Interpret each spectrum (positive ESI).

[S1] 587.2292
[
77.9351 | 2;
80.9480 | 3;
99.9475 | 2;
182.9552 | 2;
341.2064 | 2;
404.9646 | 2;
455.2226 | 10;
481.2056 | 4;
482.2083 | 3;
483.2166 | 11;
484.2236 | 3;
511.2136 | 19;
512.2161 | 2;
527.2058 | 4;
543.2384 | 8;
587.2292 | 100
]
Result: Ion C35H31N4O5+, likely [M+H]+ of C35H30N4O5; structure open. Likely class: Tetrapyrroles and derivatives. Observed at 4.9 min.
Ranked candidates for C35H30N4O5 [M+H]+: C=CC1=C(C)c2cc3[nH]c(c(C=CC(=O)O)c3C)c3c4nc(cc5[nH]c(cc1n2)c(C)c5C=C)C(C)=C4C(=O)C3C(=O)OC, p=0.30; other, p=0.70
Fragment ions: 481.2056: C34H27NO2+•; 482.2083: C29H28N3O4+; 511.2136: C33H27N4O2+ (C2H4O3 lost); 527.2058: C33H27N4O3+ (C2H4O2 lost); 543.2384: C34H31N4O3+ (CO2 lost); 587.2292: C35H31N4O5+ precursor

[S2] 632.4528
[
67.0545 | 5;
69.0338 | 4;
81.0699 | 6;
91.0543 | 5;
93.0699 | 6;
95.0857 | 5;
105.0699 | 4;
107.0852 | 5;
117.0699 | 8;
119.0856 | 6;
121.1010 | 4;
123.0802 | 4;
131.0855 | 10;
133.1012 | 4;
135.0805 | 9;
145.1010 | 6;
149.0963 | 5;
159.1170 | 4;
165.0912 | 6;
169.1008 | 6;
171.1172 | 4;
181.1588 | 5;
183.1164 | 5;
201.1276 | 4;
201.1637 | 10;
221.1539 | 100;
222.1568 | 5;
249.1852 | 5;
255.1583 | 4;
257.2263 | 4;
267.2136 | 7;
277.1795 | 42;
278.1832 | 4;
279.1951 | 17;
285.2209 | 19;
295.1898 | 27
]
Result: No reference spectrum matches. Candidate ion formulas, none certain: C37H62NO7+, score 0.68. Under C37H62NO7+: fragments: 295.1898 C17H27O4+, 285.2209 C20H29O+, 279.1951 C17H27O3+, 277.1795 C17H25O3+, 249.1852 C16H25O2+, 221.1539 C14H21O2+, 201.1637 C15H21+, 183.1164 C14H15+, 181.1588 C12H21O+, 171.1172 C13H15+, 169.1008 C13H13+, 165.0912 C10H13O2+, 149.0963 C10H13O+, 145.1010 C11H13+, 135.0805 C9H11O+, 131.0855 C10H11+, 119.0856 C9H11+, 117.0699 C9H9+, 107.0852 C8H11+, 95.0857 C7H11+, 93.0699 C7H9+, 91.0543 C7H7+, 81.0699 C6H9+, 67.0545 C5H7+. Observed at 5.3 min.

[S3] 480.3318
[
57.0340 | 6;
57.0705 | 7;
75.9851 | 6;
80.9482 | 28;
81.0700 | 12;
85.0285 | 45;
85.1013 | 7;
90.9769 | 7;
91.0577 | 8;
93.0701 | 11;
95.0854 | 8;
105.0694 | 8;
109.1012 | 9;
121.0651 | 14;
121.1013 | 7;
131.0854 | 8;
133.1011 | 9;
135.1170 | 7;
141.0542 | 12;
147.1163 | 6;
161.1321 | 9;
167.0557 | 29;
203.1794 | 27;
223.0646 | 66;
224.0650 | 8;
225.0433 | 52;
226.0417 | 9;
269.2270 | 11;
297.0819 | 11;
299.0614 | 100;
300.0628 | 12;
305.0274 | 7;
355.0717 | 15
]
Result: Ion formula probably C27H46NO6+. Observed at 5.2 min.

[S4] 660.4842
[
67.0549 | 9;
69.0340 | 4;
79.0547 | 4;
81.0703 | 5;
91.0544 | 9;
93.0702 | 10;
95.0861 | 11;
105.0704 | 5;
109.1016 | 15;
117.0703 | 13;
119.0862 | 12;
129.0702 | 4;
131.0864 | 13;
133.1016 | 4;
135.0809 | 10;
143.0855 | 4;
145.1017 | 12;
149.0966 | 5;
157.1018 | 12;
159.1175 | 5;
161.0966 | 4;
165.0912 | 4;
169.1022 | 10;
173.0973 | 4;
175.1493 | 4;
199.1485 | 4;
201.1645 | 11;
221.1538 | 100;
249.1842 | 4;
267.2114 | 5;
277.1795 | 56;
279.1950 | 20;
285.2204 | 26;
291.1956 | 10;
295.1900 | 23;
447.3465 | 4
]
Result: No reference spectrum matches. Candidate ion formulas, none certain: C39H66NO7+, score 0.66. Under C39H66NO7+: main product ions: 447.3465 C28H47O4+, 295.1900 C17H27O4+, 291.1956 C18H27O3+, 285.2204 C20H29O+, 279.1950 C17H27O3+, 277.1795 C17H25O3+, 267.2114 C20H27+, 249.1842 C16H25O2+, 221.1538 C14H21O2+, 201.1645 C15H21+, 199.1485 C15H19+, 169.1022 C13H13+, 165.0912 C10H13O2+, 161.0966 C11H13O+, 159.1175 C12H15+, 157.1018 C12H13+, 149.0966 C10H13O+, 145.1017 C11H13+, 143.0855 C11H11+, 135.0809 C9H11O+, 133.1016 C10H13+, 131.0864 C10H11+, 129.0702 C10H9+, 119.0862 C9H11+, 117.0703 C9H9+, 109.1016 C8H13+, 105.0704 C8H9+, 95.0861 C7H11+, 93.0702 C7H9+, 91.0544 C7H7+, 81.0703 C6H9+, 79.0547 C6H7+, 67.0549 C5H7+. Observed at 5.3 min.

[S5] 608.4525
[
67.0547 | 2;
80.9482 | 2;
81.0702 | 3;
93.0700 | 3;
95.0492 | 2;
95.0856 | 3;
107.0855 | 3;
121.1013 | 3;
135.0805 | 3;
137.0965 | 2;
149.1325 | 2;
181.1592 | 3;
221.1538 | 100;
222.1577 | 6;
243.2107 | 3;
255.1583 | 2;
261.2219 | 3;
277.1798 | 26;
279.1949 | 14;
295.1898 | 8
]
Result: Ion formula probably C35H62NO7+. Observed at 5.3 min.
Fragment ions: 221.1538: C14H21O2+; 277.1798: C17H25O3+; 279.1949: C17H27O3+; 295.1898: C17H27O4+

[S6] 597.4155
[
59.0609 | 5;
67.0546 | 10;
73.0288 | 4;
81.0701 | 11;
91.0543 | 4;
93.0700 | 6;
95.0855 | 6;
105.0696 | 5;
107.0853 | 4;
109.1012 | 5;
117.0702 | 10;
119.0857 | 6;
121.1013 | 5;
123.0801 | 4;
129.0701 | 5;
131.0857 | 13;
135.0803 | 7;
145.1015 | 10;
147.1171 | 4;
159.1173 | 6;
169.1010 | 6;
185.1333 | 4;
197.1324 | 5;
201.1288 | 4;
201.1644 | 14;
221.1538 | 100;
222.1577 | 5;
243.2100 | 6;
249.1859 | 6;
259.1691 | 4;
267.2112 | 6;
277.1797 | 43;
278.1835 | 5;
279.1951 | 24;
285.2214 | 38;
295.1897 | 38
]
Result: Ion formula probably C37H57O6+. Observed at 5.3 min.
Fragment ions: 67.0546: C5H7+; 73.0288: C3H5O2+; 81.0701: C6H9+; 91.0543: C7H7+; 93.0700: C7H9+; 95.0855: C7H11+; 105.0696: C8H9+; 107.0853: C8H11+; 109.1012: C8H13+; 117.0702: C9H9+; 119.0857: C9H11+; 121.1013: C9H13+; 129.0701: C10H9+; 131.0857: C10H11+; 135.0803: C9H11O+; 145.1015: C11H13+; 147.1171: C11H15+; 159.1173: C12H15+; 169.1010: C13H13+; 197.1324: C15H17+; 201.1644: C15H21+; 221.1538: C14H21O2+; 243.2100: C18H27+; 249.1859: C16H25O2+; 267.2112: C20H27+; 277.1797: C17H25O3+; 279.1951: C17H27O3+; 285.2214: C20H29O+; 295.1897: C17H27O4+

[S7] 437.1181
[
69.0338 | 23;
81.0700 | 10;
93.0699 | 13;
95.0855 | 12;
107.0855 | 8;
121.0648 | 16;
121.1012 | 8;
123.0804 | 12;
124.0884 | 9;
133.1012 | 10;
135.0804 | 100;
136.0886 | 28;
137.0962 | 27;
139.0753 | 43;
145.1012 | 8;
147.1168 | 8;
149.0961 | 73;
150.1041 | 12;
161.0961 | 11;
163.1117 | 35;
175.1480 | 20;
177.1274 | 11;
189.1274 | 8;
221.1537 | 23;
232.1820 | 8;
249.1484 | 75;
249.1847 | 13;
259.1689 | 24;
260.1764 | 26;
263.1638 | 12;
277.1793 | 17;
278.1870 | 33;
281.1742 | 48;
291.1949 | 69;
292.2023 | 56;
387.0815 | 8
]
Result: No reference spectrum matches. No confident formula. Small ions: 147.1168 C11H15+, 145.1012 C11H13+, 133.1012 C10H13+, 121.1012 C9H13+, 107.0855 C8H11+, 95.0855 C7H11+, 93.0699 C7H9+, 81.0700 C6H9+, 69.0338 C4H5O+. Observed at 4.7 min.

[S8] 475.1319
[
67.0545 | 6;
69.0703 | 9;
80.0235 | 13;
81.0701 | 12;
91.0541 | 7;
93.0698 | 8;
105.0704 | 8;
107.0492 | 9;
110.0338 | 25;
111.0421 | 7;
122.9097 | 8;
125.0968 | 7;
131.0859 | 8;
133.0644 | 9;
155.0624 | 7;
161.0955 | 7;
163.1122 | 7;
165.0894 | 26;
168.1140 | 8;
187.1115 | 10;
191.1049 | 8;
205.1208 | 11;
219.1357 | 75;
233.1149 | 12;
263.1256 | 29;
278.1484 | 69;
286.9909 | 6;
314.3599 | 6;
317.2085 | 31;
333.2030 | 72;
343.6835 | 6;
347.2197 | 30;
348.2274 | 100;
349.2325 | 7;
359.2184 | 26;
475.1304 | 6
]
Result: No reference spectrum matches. No confident formula. Small ions: 163.1122 C11H15O+, 131.0859 C10H11+, 125.0968 C8H13O+, 105.0704 C8H9+, 93.0698 C7H9+, 91.0541 C7H7+, 81.0701 C6H9+, 80.0235 C3H2N3+, 69.0703 C5H9+, 67.0545 C5H7+. Observed at 4.8 min.

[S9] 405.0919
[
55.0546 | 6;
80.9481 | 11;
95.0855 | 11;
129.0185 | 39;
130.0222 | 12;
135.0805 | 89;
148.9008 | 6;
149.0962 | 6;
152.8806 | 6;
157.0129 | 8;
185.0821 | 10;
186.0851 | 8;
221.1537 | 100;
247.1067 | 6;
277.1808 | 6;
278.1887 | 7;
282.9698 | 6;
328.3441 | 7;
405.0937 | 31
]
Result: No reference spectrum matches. No confident formula. Small ions: 95.0855 C7H11+, 55.0546 C4H7+. Observed at 5.0 min.

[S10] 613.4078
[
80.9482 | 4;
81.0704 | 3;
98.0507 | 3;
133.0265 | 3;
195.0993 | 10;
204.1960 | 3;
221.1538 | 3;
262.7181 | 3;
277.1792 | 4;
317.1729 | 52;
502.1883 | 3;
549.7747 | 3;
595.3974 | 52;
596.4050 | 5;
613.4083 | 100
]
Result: Ion formula probably C35H58NaO7+. Observed at 5.3 min.
Fragment ions: 81.0704: C6H9+; 133.0265: C6H6NaO2+; 195.0993: C9H16NaO3+; 221.1538: C14H21O2+; 595.3974: C35H56NaO6+ (H2O lost); 613.4083: C35H58NaO7+ precursor

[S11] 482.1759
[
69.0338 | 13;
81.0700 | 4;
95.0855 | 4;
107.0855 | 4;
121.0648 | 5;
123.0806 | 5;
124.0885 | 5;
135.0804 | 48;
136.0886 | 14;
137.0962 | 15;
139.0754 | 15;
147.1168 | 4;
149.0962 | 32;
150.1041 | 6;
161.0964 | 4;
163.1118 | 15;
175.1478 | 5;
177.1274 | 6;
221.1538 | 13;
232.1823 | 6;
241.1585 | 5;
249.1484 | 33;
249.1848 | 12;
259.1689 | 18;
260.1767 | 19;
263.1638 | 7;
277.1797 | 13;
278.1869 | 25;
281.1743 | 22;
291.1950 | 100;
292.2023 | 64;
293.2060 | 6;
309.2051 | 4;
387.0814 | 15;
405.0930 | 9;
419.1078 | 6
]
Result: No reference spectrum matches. Candidate ion formulas, none certain: C21H28N3O10+, score 0.11. Small ions: 69.0338 C4H5O+. Observed at 4.7 min.

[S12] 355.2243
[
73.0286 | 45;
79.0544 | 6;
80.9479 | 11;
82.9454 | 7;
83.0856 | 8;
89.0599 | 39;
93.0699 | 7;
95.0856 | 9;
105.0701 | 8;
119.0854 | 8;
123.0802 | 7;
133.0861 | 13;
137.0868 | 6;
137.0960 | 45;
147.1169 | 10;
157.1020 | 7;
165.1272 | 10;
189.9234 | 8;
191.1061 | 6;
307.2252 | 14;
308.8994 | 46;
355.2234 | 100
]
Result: Ion formula probably C21H32NaO3+. This scan alone may not settle the call. Observed at 4.8 min.
Ranked candidates for C21H32O3 [M+Na]+: 17alpha-hydroxypregnenolone, CC(=O)C1(O)CCC2C3CC=C4CC(O)CCC4(C)C3CCC21C, p=0.18; Alfaxalone, CC(=O)C1CCC2C3CCC4CC(O)CCC4(C)C3C(=O)CC12C, p=0.05; 21-Hydroxypregnenolone, CC12CCC(O)CC1=CCC1C2CCC2(C)C(C(=O)CO)CCC12, p=0.03; other, p=0.74
Fragment ions: 73.0286: C3H5O2+; 79.0544: C6H7+; 83.0856: C6H11+; 93.0699: C7H9+; 95.0856: C7H11+; 105.0701: C8H9+; 119.0854: C9H11+; 123.0802: C8H11O+; 137.0960: C9H13O+; 147.1169: C11H15+; 157.1020: C12H13+; 165.1272: C11H17O+; 191.1061: C12H15O2+; 355.2234: C21H32NaO3+ precursor

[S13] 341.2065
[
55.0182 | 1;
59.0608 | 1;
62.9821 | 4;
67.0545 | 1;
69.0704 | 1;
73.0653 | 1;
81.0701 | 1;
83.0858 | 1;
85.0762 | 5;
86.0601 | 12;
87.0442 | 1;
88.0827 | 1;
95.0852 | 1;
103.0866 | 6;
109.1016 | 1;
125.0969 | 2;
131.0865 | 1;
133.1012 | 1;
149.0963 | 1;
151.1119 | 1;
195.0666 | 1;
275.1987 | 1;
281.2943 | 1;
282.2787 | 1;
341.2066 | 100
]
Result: Ion formula probably C17H29N2O5+. Observed at 4.9 min.
Fragment ions: 55.0182: C3H3O+; 59.0608: C2H7N2+; 67.0545: C5H7+; 69.0704: C5H9+; 73.0653: C4H9O+; 81.0701: C6H9+; 83.0858: C6H11+; 85.0762: C4H9N2+; 86.0601: C4H8NO+; 87.0442: C4H7O2+; 95.0852: C7H11+; 103.0866: C4H11N2O+; 109.1016: C8H13+; 125.0969: C8H13O+; 131.0865: C10H11+; 133.1012: C10H13+; 149.0963: C10H13O+; 151.1119: C10H15O+; 341.2066: C17H29N2O5+ precursor

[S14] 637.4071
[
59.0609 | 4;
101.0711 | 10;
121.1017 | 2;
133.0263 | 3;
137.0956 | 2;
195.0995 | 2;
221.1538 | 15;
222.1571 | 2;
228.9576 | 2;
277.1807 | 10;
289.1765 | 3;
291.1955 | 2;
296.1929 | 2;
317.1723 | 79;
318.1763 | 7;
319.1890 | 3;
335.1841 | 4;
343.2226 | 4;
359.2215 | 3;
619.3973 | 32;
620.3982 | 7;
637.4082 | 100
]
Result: Ion formula probably C37H58NaO7+. Observed at 5.3 min.
Fragment ions: 221.1538: C14H21O2+; 277.1807: C17H25O3+; 289.1765: C16H26NaO3+; 317.1723: C17H26NaO4+; 343.2226: C20H32NaO3+; 619.3973: C37H56NaO6+ (H2O lost); 637.4082: C37H58NaO7+ precursor

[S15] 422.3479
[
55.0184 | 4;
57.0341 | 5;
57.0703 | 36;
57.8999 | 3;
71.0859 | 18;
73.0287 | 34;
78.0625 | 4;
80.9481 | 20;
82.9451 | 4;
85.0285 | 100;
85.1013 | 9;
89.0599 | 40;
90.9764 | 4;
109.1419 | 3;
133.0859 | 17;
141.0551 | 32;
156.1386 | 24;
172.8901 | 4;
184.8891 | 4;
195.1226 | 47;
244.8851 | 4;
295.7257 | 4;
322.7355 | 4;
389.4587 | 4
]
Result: Ion formula probably C22H48NO6+. This scan alone may not settle the call. Observed at 5.5 min.
Fragment ions: 55.0184: C3H3O+; 57.0341: C3H5O+; 57.0703: C4H9+; 71.0859: C5H11+; 73.0287: C3H5O2+; 85.0285: C4H5O2+; 85.1013: C6H13+; 141.0551: C7H9O3+; 156.1386: C9H18NO+; 195.1226: C8H19O5+

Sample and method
Source given for the study: environmental samples
Mass spectrometer: Q Exactive
Preparation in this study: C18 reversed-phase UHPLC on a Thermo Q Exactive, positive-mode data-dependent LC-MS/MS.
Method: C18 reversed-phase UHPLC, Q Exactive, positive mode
Title: EMP 500 Metabolomics
Repository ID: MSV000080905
